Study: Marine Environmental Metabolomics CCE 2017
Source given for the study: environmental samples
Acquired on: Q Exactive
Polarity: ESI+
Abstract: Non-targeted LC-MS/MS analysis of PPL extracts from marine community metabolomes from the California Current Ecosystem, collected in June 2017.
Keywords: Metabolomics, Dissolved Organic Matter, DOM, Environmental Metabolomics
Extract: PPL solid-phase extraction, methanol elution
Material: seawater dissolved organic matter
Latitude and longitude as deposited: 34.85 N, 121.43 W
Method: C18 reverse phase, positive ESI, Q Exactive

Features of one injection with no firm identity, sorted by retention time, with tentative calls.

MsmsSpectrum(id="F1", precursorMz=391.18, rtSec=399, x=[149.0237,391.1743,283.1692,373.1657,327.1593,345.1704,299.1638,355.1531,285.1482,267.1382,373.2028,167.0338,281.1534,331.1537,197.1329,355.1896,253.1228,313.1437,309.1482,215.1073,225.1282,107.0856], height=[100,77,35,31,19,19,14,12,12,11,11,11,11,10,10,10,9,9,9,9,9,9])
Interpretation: Probably not a sample metabolite as such: calcium adduct ion, CaC17H34NO4Cl+. Confidence 0.56.

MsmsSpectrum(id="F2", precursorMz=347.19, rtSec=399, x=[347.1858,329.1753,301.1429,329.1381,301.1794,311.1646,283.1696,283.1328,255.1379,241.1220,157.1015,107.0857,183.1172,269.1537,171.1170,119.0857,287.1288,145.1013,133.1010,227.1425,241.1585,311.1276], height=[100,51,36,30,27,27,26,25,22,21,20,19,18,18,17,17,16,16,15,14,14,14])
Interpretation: Low-mass fragments fit 171.1170 C13H15+, 119.0857 C9H11+, 107.0857 C8H11+.

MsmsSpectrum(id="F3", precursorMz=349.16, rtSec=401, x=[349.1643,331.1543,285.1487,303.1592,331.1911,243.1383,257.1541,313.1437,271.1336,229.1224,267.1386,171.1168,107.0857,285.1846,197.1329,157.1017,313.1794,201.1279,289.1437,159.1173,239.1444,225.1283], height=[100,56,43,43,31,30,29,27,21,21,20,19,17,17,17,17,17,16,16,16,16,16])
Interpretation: Probably not a sample metabolite as such: calcium adduct ion, CaC14H31NO4S+. Confidence 0.56.

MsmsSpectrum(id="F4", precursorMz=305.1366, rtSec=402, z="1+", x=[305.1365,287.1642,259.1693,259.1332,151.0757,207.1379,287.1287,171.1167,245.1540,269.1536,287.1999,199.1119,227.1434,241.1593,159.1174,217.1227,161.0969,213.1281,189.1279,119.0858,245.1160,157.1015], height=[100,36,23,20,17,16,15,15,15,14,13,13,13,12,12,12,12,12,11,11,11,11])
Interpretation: Low-mass fragments fit 171.1167 C13H15+, 159.1174 C12H15+, 119.0858 C9H11+.

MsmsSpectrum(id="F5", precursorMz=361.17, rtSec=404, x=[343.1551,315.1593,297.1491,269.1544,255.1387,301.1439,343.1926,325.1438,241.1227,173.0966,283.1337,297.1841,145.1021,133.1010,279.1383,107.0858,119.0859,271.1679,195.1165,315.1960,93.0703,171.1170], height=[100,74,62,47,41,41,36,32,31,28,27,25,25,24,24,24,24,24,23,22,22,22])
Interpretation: Probably not a sample metabolite as such: calcium adduct ion, CaC16H32NO3Cl+. Confidence 0.55.

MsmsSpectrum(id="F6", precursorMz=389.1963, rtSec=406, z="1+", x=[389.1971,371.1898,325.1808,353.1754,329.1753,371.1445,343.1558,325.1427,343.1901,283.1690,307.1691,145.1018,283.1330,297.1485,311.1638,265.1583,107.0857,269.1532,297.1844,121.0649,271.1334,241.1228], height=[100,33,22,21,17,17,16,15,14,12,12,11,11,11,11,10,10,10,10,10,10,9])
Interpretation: Low-mass fragments fit 121.0649 C8H9O+, 107.0857 C8H11+.

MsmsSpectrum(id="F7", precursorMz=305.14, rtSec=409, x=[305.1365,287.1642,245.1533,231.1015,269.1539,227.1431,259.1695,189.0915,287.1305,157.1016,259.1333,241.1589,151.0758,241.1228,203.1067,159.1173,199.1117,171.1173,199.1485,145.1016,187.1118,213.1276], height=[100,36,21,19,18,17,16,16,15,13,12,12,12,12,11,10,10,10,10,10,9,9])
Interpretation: Low-mass fragments fit 171.1173 C13H15+, 159.1173 C12H15+.

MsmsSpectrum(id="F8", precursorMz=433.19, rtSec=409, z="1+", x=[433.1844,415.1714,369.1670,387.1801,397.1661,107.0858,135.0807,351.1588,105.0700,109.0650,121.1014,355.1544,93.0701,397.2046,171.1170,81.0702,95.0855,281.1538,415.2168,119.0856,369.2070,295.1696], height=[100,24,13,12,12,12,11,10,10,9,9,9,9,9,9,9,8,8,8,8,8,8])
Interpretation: Low-mass fragments fit 135.0807 C9H11O+, 121.1014 C9H13+, 109.0650 C7H9O+, 107.0858 C8H11+, 105.0700 C8H9+.

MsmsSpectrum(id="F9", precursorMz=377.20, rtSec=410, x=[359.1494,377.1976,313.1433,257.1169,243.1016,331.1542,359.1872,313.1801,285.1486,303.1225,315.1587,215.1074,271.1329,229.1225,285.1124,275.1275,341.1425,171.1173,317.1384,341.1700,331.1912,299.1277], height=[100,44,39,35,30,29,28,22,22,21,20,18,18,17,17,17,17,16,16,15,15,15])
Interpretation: Low-mass fragments fit 171.1173 C13H15+.

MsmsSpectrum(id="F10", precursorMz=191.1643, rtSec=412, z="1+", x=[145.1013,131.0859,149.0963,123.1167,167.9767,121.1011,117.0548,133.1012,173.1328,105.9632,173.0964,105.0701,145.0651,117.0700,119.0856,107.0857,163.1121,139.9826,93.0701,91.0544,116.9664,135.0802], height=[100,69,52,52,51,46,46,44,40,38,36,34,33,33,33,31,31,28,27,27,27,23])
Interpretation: No annotation.

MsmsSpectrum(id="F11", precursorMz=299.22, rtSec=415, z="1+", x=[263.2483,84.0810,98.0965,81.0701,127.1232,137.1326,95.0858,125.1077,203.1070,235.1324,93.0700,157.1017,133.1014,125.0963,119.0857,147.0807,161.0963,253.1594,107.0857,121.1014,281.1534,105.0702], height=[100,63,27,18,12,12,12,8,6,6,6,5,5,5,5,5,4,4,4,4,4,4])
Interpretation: Low-mass fragments fit 137.1326 C10H17+, 127.1232 C7H15N2+, 98.0965 C6H12N+, 84.0810 C5H10N+, 81.0701 C6H9+.

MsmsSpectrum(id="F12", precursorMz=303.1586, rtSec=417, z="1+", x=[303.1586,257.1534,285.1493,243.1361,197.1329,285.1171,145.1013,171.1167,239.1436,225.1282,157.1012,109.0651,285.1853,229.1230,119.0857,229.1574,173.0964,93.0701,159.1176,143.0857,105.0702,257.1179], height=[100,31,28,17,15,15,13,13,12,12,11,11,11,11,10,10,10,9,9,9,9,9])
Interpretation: Low-mass fragments fit 171.1167 C13H15+, 159.1176 C12H15+, 119.0857 C9H11+, 109.0651 C7H9O+, 93.0701 C7H9+.

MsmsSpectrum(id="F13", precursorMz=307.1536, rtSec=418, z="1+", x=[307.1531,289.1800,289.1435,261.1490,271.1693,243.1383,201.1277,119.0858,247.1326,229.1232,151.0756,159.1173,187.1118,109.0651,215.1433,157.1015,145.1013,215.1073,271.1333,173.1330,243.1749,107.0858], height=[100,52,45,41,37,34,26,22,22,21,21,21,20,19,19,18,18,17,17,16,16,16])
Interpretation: Low-mass fragments fit 173.1330 C13H17+, 159.1173 C12H15+, 119.0858 C9H11+, 109.0651 C7H9O+, 107.0858 C8H11+.

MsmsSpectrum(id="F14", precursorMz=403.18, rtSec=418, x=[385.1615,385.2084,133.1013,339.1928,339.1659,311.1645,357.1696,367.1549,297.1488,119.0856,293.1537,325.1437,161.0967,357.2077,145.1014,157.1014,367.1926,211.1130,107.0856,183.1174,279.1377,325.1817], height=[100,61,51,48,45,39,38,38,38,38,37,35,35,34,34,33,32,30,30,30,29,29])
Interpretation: Low-mass fragments fit 119.0856 C9H11+, 107.0856 C8H11+.

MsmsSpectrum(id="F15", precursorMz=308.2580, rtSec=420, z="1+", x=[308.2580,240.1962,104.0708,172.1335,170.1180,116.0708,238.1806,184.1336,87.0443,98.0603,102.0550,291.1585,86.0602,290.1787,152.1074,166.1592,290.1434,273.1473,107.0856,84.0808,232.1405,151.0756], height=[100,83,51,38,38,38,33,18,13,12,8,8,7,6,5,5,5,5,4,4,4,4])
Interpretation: Low-mass fragments fit 172.1335 C9H18NO2+, 170.1180 C9H16NO2+, 116.0708 C5H10NO2+, 104.0708 C4H10NO2+, 87.0443 C4H7O2+.
